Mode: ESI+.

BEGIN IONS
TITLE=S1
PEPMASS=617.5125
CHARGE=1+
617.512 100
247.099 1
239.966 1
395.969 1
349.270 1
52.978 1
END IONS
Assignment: Composition C37H70NaO5+; not identified further. Another ion of the same compound would help confirm this.

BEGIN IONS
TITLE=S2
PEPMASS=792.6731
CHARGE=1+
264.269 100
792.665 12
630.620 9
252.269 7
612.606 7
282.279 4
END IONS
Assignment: Probably HexCer 42:2;O2, C48H91NO8, as [M+H-H2O]+. (p = 0.81).
Assigned peaks: 792.665 C48H90NO7+ precursor; 630.620 C42H80NO2+; 282.279 C18H36NO+; 264.269 C18H34N+; 252.269 C17H34N+

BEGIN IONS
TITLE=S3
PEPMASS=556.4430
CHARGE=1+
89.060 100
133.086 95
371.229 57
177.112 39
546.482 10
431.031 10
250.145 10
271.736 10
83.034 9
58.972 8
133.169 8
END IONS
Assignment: Likely Octaethylene glycol monododecyl ether, CCCCCCCCCCCCOCCOCCOCCOCCOCCOCCOCCOCCO or a close isomer (C28H58O9, [M+NH4]+). Likely class: Organooxygen compounds. (p = 0.74).
Structure candidates for C28H58O9 [M+NH4]+, most likely first: Octaethylene glycol monododecyl ether, CCCCCCCCCCCCOCCOCCOCCOCCOCCOCCOCCOCCO, p=0.74; something else, p=0.26
Assigned peaks: 371.229 C16H35O9+; 250.145 C14H20NO3+; 177.112 C8H17O4+; 133.086 C6H13O3+; 89.060 C4H9O2+

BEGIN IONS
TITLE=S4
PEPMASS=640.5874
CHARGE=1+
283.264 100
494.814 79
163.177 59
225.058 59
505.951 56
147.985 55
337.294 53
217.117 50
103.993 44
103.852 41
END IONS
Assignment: Likely formula C39H74O5 ([M+NH4]+, ion C39H78NO5+). Some main peaks are unassigned, so the spectrum may be mixed.

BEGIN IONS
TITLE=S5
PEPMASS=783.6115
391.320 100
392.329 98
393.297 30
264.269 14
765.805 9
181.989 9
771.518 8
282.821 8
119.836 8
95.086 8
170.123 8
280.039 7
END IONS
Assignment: Composition C45H85NO7P+; not identified further. The selected precursor is its M+1 isotope peak. (p = 0.93).

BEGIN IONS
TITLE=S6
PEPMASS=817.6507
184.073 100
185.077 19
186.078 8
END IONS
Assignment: [M+H]+ of PC 38:1, C46H90NO8P. The selected precursor is its M+1 isotope peak. (p = 0.93).

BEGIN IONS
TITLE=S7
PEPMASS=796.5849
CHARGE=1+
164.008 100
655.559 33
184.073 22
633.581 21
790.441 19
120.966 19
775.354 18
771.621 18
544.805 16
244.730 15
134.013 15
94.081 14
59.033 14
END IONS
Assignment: Composition C43H84NNaO8P+; not identified further. Another ion of the same compound would help confirm this.

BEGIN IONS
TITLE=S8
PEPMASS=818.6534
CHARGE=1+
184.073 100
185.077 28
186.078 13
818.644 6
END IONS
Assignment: Probably PC 38:1, C46H90NO8P, as [M+H]+. The selected precursor is its M+2 isotope peak. (p = 0.88).

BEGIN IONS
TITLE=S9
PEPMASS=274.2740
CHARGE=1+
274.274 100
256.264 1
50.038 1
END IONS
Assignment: Composition C16H36NO2+; not identified further. This scan alone may not settle the call. (p = 0.97).
Structure candidates, most likely first: Palmitic acid, CCCCCCCCCCCCCCCC(=O)O as [M+NH4]+, p=0.29; Lauryldiethanolamine, CCCCCCCCCCCCN(CCO)CCO as [M+H]+, p=0.09; something else, p=0.62
Assigned peaks: 274.274 C16H36NO2+ precursor; 256.264 C16H34NO+ loss of H2O

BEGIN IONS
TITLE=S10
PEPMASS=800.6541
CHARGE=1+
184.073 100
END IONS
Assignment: Probably PC O-38:2, C46H90NO7P, as [M+H]+. (p = 0.89).
Assigned peaks: 184.073 C5H15NO4P+

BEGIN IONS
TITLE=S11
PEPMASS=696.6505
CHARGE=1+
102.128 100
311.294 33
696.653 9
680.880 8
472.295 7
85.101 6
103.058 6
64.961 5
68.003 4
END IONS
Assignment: Tentative composition C43H86NO5+. (p = 0.74).
Assigned peaks: 696.653 C43H86NO5+ precursor; 311.294 C20H39O2+; 85.101 C6H13+

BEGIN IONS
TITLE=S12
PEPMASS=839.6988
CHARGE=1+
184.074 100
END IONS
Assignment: Probably SM 44:3;O2, C49H95N2O6P, as [M+H]+. (p = 0.72).
Assigned peaks: 184.074 C5H15NO4P+

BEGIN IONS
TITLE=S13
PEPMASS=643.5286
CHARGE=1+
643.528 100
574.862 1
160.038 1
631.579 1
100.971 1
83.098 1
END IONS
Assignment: Composition C39H72NaO5+; not identified further. Another ion of the same compound would help confirm this.

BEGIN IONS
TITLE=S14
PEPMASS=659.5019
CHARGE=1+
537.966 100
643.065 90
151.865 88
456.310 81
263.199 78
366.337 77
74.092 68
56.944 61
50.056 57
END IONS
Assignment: Composition C39H72KO5+; not identified further. Another ion of the same compound would help confirm this. Some main peaks are unassigned, so the spectrum may be mixed.

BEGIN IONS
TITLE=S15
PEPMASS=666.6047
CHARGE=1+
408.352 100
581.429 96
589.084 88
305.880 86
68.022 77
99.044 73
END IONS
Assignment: Tentative composition C41H80NO5+. Some main peaks are unassigned, so the spectrum may be mixed.

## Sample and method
Organism: Homo sapiens
Acquired on: Thermo Q Exactive Orbitrap
Study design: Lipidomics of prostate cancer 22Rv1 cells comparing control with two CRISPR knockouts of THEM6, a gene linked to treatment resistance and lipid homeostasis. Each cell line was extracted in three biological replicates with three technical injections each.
Genotype: THEM6 knockout 2 (CRISPR)
Material: prostate cancer cells
Strain: 22Rv1
Extract: butanol-methanol 1:1
Sample: condition: 22rv1_T6_KO2
Study: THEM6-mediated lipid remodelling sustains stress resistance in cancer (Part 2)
